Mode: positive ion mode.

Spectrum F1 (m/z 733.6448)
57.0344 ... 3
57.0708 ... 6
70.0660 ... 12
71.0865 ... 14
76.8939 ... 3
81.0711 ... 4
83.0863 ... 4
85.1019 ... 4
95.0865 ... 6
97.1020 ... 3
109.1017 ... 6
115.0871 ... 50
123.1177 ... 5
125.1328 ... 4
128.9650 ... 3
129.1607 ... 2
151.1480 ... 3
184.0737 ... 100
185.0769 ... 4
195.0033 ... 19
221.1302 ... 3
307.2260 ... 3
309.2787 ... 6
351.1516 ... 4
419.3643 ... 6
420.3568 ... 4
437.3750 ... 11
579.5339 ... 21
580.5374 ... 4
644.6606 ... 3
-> Low-mass fragments fit 115.0871 C5H11N2O+, 109.1017 C8H13+, 95.0865 C7H11+, 71.0865 C5H11+, 70.0660 C4H8N+, 57.0708 C4H9+. Retention time: 19.7 min.

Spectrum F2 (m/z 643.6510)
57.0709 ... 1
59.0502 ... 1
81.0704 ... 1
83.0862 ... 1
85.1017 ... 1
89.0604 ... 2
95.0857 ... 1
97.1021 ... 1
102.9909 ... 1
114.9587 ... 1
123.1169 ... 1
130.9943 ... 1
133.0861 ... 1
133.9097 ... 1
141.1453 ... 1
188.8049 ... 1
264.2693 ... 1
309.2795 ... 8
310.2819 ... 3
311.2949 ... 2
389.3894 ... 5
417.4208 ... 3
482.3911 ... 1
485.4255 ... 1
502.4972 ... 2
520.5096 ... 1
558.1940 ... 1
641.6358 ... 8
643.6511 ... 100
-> Low-mass fragments fit 123.1169 C9H15+, 97.1021 C7H13+, 95.0857 C7H11+, 89.0604 C4H9O2+, 85.1017 C6H13+, 83.0862 C6H11+, 81.0704 C6H9+. Retention time: 19.7 min.

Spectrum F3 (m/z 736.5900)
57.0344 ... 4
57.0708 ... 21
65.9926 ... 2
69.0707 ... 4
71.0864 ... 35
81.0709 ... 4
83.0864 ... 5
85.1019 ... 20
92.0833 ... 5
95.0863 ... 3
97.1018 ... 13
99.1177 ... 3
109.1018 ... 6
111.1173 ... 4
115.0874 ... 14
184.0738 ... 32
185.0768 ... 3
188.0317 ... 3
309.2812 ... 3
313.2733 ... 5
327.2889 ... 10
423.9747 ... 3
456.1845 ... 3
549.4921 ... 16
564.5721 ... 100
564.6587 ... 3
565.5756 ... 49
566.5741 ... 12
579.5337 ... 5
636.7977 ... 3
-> Low-mass fragments fit 115.0874 C5H11N2O+, 109.1018 C8H13+, 97.1018 C7H13+, 85.1019 C6H13+, 71.0864 C5H11+, 57.0708 C4H9+. Retention time: 19.7 min.

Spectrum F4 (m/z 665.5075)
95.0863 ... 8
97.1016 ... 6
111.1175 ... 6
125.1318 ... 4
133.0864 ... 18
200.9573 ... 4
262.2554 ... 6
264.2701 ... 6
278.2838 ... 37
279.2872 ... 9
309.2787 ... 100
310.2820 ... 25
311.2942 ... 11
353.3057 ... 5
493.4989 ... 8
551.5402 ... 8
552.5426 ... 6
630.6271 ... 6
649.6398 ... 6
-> Low-mass fragments fit 133.0864 C6H13O3+, 111.1175 C8H15+, 97.1016 C7H13+, 95.0863 C7H11+. Retention time: 19.7 min.

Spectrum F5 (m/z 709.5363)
57.0345 ... 9 C3H5O+
57.0709 ... 43 C4H9+
59.0561 ... 3
71.0864 ... 85 C5H11+
81.0708 ... 10 C6H9+
83.0862 ... 10 C6H11+
85.1019 ... 60 C6H13+
92.0912 ... 20
95.0861 ... 7 C7H11+
97.1017 ... 15 C7H13+
99.1175 ... 17 C7H15+
113.1335 ... 4 C8H17+
115.0870 ... 24
141.1641 ... 4 C10H21+
193.9902 ... 4
196.2534 ... 4
299.2578 ... 8
309.2800 ... 9 C20H37O2+
527.8716 ... 6
536.5421 ... 100
537.5358 ... 51
538.5356 ... 8
692.2097 ... 5
-> Ion formula probably C38H78O9P+. Confidence 0.52. Retention time: 19.7 min.

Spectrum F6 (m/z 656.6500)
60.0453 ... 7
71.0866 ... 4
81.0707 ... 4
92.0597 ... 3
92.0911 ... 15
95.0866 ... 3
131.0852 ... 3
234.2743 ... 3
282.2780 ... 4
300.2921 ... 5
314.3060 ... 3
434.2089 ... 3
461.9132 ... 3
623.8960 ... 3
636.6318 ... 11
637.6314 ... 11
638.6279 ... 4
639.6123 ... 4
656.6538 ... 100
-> Low-mass fragments fit 95.0866 C7H11+, 81.0707 C6H9+, 60.0453 C2H6NO+. Retention time: 19.8 min.

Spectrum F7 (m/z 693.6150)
57.0345 ... 6 C3H5O+
57.0708 ... 31 C4H9+
70.0660 ... 27 C4H8N+
71.0865 ... 46 C5H11+
81.0706 ... 4 C6H9+
83.0863 ... 7 C6H11+
85.1018 ... 24 C6H13+
92.0835 ... 16
95.0859 ... 7 C7H11+
97.1018 ... 10 C7H13+
99.1179 ... 4 C7H15+
115.0871 ... 100 C5H11N2O+
116.0713 ... 5 C5H10NO2+
131.8581 ... 4
135.1173 ... 4 C10H15+
170.0117 ... 9
183.1376 ... 5
309.2788 ... 88 C20H37O2+
365.3399 ... 7
379.3321 ... 28 C23H43N2O2+
380.3145 ... 5
397.3436 ... 22 C23H45N2O3+
522.5248 ... 25 C34H68NO2+
523.5210 ... 20 C33H67N2O2+
533.0509 ... 5
693.6116 ... 17 C42H81N2O5+ (precursor)
-> [M+H]+ of C42H80N2O5; a weak lead is CCCCCCCCC=CCCCCCCCCCCCC(=O)OC(CCCCCCC)CCCCCCC(=O)NC(CCCN)C(=O)O or something close to it. Class: Carboxylic acids and derivatives. Confidence 0.52. Retention time: 19.8 min.

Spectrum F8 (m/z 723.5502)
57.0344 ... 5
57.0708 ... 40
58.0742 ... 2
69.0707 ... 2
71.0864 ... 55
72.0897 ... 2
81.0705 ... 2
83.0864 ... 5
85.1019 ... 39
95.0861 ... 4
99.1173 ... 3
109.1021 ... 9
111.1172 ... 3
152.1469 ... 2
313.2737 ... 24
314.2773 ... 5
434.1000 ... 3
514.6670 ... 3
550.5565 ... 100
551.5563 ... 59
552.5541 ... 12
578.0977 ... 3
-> Low-mass fragments fit 109.1021 C8H13+, 85.1019 C6H13+, 71.0864 C5H11+, 57.0708 C4H9+, 57.0344 C3H5O+. Formula candidates: C41H75N2O8+, score 0.23. Retention time: 19.8 min.

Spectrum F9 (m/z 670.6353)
57.0708 ... 10 C4H9+
60.0454 ... 80 C2H6NO+
63.9886 ... 5
71.0865 ... 7 C5H11+
83.0860 ... 10 C6H11+
85.1021 ... 9 C6H13+
95.0864 ... 8 C7H11+
97.1014 ... 12 C7H13+
265.2510 ... 8
278.2836 ... 38
279.2909 ... 9
282.2792 ... 39 C18H36NO+
283.2628 ... 9
296.2947 ... 100 C19H38NO+
297.2978 ... 26
300.2914 ... 9 C18H38NO2+
306.3761 ... 9
309.2789 ... 42 C20H37O2+
314.3061 ... 42 C19H40NO2+
315.3081 ... 10
358.7579 ... 7
415.4050 ... 35
417.4219 ... 63
424.4075 ... 8
634.6108 ... 33
635.6104 ... 11
641.6329 ... 43
652.6226 ... 83
653.6264 ... 42
-> Probably Cer 41:0;O4, C41H83NO5, as [M+H]+. Confidence 0.87. Retention time: 19.8 min.

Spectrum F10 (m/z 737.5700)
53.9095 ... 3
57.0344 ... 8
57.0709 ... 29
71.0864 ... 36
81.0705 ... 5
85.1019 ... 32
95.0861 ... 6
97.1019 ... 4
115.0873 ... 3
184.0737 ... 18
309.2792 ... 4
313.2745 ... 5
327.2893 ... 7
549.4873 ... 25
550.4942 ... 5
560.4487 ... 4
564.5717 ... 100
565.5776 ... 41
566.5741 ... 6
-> Low-mass fragments fit 95.0861 C7H11+, 85.1019 C6H13+, 81.0705 C6H9+, 71.0864 C5H11+, 57.0344 C3H5O+. Retention time: 19.8 min.

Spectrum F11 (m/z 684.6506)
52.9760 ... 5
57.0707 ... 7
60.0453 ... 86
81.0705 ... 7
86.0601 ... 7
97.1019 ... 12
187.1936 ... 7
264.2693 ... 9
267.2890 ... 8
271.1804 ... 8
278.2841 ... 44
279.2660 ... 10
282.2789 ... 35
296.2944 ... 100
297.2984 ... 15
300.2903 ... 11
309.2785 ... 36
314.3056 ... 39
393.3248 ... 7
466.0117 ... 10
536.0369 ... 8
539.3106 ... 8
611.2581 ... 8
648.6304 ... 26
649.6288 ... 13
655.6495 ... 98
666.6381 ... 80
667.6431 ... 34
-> The ion is C42H86NO5+. Retention time: 19.8 min.

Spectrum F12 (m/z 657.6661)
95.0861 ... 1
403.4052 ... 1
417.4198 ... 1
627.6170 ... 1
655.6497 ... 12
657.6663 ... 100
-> Likely inorganic or metal-containing ion. Confidence 0.65. Retention time: 19.8 min.

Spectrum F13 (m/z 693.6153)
57.0344 ... 5 C3H5O+
57.0708 ... 25 C4H9+
69.0708 ... 5 C5H9+
70.0659 ... 23 C4H8N+
71.0863 ... 34 C5H11+
74.8970 ... 3
83.0864 ... 7 C6H11+
85.1017 ... 28 C6H13+
86.8653 ... 4
95.0863 ... 9 C7H11+
97.1020 ... 7 C7H13+
107.0868 ... 4 C8H11+
109.1015 ... 5 C8H13+
111.1171 ... 6 C8H15+
113.1009 ... 4
115.0870 ... 100 C5H11N2O+
121.1019 ... 4 C9H13+
170.0128 ... 6
309.2798 ... 9 C20H37O2+
361.3179 ... 7
379.3325 ... 33 C23H43N2O2+
380.3276 ... 4
397.3444 ... 19 C23H45N2O3+
411.3561 ... 5
444.2022 ... 4
464.4738 ... 5
522.5248 ... 23 C34H68NO2+
523.5233 ... 13 C33H67N2O2+
537.5266 ... 8 C35H69O3+
551.5024 ... 5
567.5337 ... 5
693.6204 ... 19 C42H81N2O5+ (precursor)
-> [M+H]+ of C42H80N2O5; a weak lead is CCCCCCCCC=CCCCCCCCCCCCC(=O)OC(CCCCCCC)CCCCCCC(=O)NC(CCCN)C(=O)O or something close to it. Class: Carboxylic acids and derivatives. Confidence 0.52. Retention time: 19.9 min.

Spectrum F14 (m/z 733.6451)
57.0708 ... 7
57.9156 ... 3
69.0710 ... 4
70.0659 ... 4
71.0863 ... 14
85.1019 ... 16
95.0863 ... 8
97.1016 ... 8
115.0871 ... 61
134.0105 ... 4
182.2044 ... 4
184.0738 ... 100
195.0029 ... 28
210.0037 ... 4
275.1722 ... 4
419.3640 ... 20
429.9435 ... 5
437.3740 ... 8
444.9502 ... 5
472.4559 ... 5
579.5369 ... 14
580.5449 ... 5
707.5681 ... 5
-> Low-mass fragments fit 115.0871 C5H11N2O+, 97.1016 C7H13+, 95.0863 C7H11+, 85.1019 C6H13+, 71.0863 C5H11+, 57.0708 C4H9+. Retention time: 19.9 min.

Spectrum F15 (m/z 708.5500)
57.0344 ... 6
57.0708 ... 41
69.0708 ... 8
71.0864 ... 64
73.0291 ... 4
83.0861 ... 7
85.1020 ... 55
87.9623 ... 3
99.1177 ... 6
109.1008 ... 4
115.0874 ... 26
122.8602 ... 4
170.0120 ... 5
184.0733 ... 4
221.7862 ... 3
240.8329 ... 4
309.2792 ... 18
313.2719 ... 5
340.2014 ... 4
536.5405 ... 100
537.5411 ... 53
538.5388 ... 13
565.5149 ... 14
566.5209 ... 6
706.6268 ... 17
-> Low-mass fragments fit 115.0874 C5H11N2O+, 99.1177 C7H15+, 85.1020 C6H13+, 83.0861 C6H11+, 71.0864 C5H11+, 69.0708 C5H9+, 57.0344 C3H5O+. Retention time: 19.9 min.

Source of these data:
Organism or sample type: Theonella swinhoei
MS platform: Q Exactive
Preparation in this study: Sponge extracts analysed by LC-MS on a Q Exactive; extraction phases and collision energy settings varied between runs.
Extract: 2-phase extraction
Title: Theonella swinhoei (white chemotype)
Accession: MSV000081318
